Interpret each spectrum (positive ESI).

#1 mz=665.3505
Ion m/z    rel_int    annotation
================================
55.0551    1          C4H7+
57.0344    1          C3H5O+
61.0292    5          C2H5O2+
67.0550    6          C5H7+
69.0343    2          C4H5O+
69.0706    2          C5H9+
73.0292    3          C3H5O2+
79.0549    3          C6H7+
81.0340    2          C5H5O+
81.0706    7          C6H9+
83.0863    1          C6H11+
85.0290    4          C4H5O2+
91.0395    2          C3H7O3+
91.0548    2          C7H7+
93.0704    5          C7H9+
95.0859    2          C7H11+
97.0290    4          C5H5O2+
101.0238   1          C4H5O3+
107.0860   3          C8H11+
121.1016   1          C9H13+
127.0393   1          C6H7O3+
131.0858   1          C10H11+
149.1323   2          C11H17+
159.1175   1          C12H15+
235.1307   2          C12H20NaO3+
243.0840   2          C9H16NaO6+
453.2094   14         C21H34NaO9+
665.3500   100        C33H54NaO12+ (precursor)
Result: C33H54NaO12+; most likely C33H54O12 as [M+Na]+. No structure assigned. Collision energy 27.5.

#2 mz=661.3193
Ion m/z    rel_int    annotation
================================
95.0497    1          C6H7O+
107.0860   1          C8H11+
125.0974   1
154.0513   1
208.0977   1
243.0858   1          C11H15O6+
243.1135   1
285.1237   1
317.1509   1          C20H22NaO2+
382.9529   1
425.2314   1          C24H34NaO5+
443.2399   4          C24H36NaO6+
454.2019   1
481.2561   1          C27H38NaO6+
499.2664   5          C27H40NaO7+
555.1014   1
633.3278   1
643.2037   1
643.3064   1
661.3190   100        C33H50NaO12+ (precursor)
Result: Ion formula probably C33H50NaO12+. Collision energy 27.5.

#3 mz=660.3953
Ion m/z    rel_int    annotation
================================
55.0551    8          C4H7+
57.0344    7          C3H5O+
61.0292    4          C2H5O2+
67.0550    36         C5H7+
69.0707    12         C5H9+
79.0549    23         C6H7+
81.0706    54         C6H9+
83.0862    13         C6H11+
91.0548    17         C7H7+
93.0704    32         C7H9+
95.0496    5          C6H7O+
95.0860    11         C7H11+
97.0653    6          C6H9O+
105.0702   5          C8H9+
107.0859   22         C8H11+
117.0701   8          C9H9+
121.1015   8          C9H13+
123.1172   4          C9H15+
131.0854   6          C10H11+
133.1013   10         C10H13+
135.1169   7          C10H15+
149.1326   12         C11H17+
159.1168   7          C12H15+
195.1379   12         C12H19O2+
269.1746   63         C15H25O4+
463.3053   100        C27H43O6+
464.3085   8
540.3067   4
Result: C33H58NO12+; most likely C33H54O12 as [M+NH4]+. No structure assigned. Collision energy 27.5.

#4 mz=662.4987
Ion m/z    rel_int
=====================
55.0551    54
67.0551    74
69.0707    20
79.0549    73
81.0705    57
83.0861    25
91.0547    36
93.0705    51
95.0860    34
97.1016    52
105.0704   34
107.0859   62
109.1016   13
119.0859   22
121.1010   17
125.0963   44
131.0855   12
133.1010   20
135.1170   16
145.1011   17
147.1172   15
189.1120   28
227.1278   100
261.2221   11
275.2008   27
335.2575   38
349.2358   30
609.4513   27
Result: Fragments with one fitting formula: 147.1172 C11H15+, 145.1011 C11H13+, 135.1170 C10H15+, 133.1010 C10H13+, 131.0855 C10H11+, 125.0963 C8H13O+, 121.1010 C9H13+, 119.0859 C9H11+, 109.1016 C8H13+, 107.0859 C8H11+, 105.0704 C8H9+, 97.1016 C7H13+, 95.0860 C7H11+, 93.0705 C7H9+, 91.0547 C7H7+, 83.0861 C6H11+, 81.0705 C6H9+, 79.0549 C6H7+. Commonly read as 91.0547 (benzyl or tropylium), though other structures fit. Collision energy 27.5.

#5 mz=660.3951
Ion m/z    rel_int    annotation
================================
55.0551    9          C4H7+
57.0342    5          C3H5O+
67.0550    26         C5H7+
69.0706    9          C5H9+
79.0549    20         C6H7+
81.0705    35         C6H9+
83.0861    6          C6H11+
91.0547    13         C7H7+
93.0704    26         C7H9+
95.0497    5          C6H7O+
95.0860    12         C7H11+
97.0654    4          C6H9O+
105.0704   10         C8H9+
107.0858   16         C8H11+
109.1017   4          C8H13+
117.0701   6          C9H9+
119.0858   7          C9H11+
121.1014   8          C9H13+
131.0854   9          C10H11+
133.1012   7          C10H13+
135.1171   4          C10H15+
149.1325   10         C11H17+
159.1167   6          C12H15+
195.1380   7          C12H19O2+
269.1749   20         C15H25O4+
445.2936   14
463.3053   100        C27H43O6+
464.3091   6
Result: C33H58NO12+; most likely C33H54O12 as [M+NH4]+. No structure assigned. Collision energy 27.5.

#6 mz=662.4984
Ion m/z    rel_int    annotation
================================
55.0551    28         C4H7+
57.0344    13         C3H5O+
67.0550    100        C5H7+
69.0707    25         C5H9+
79.0549    88         C6H7+
81.0705    92         C6H9+
83.0861    14         C6H11+
91.0548    66         C7H7+
93.0704    81         C7H9+
95.0497    16         C6H7O+
95.0860    54         C7H11+
105.0703   44         C8H9+
107.0858   44         C8H11+
109.1013   21         C8H13+
117.0701   19         C9H9+
119.0857   30         C9H11+
121.1013   25         C9H13+
131.0857   23         C10H11+
133.1010   24         C10H13+
135.1167   19         C10H15+
145.1012   19         C11H13+
149.1323   12         C11H17+
159.1164   13         C12H15+
275.2006   16         C18H27O2+
335.2577   60         C21H35O3+
349.2377   12         C21H33O4+
515.3771   13
529.3882   51         C33H53O5+
Result: Ion formula probably C39H68NO7+. Collision energy 27.5.

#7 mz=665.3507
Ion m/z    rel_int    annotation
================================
57.0344    2          C3H5O+
61.0293    4          C2H5O2+
67.0550    5          C5H7+
69.0343    3          C4H5O+
69.0707    2          C5H9+
73.0292    4          C3H5O2+
79.0549    2          C6H7+
81.0342    2          C5H5O+
81.0706    7          C6H9+
85.0291    5          C4H5O2+
91.0395    3          C3H7O3+
91.0548    2          C7H7+
93.0704    5          C7H9+
95.0861    2          C7H11+
97.0289    4          C5H5O2+
101.0238   2          C4H5O3+
105.0704   1          C8H9+
107.0858   4          C8H11+
121.1015   2          C9H13+
127.0392   1          C6H7O3+
133.1012   2          C10H13+
135.1172   1          C10H15+
149.1326   2          C11H17+
195.1386   2          C12H19O2+
235.1313   2          C12H20NaO3+
243.0841   3          C9H16NaO6+
453.2097   16         C21H34NaO9+
665.3501   100        C33H54NaO12+ (precursor)
Result: C33H54NaO12+; most likely C33H54O12 as [M+Na]+. No structure assigned. Collision energy 27.5.

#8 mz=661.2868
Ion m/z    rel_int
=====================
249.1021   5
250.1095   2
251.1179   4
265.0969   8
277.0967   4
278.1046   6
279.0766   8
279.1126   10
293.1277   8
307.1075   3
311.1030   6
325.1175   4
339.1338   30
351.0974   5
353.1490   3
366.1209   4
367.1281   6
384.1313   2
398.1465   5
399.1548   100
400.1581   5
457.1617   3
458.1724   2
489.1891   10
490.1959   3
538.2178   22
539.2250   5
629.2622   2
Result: No confident match or formula. Collision energy 27.5.

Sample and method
Source given for the study: Leonurus japonicus
MS platform: Q Exactive
Project: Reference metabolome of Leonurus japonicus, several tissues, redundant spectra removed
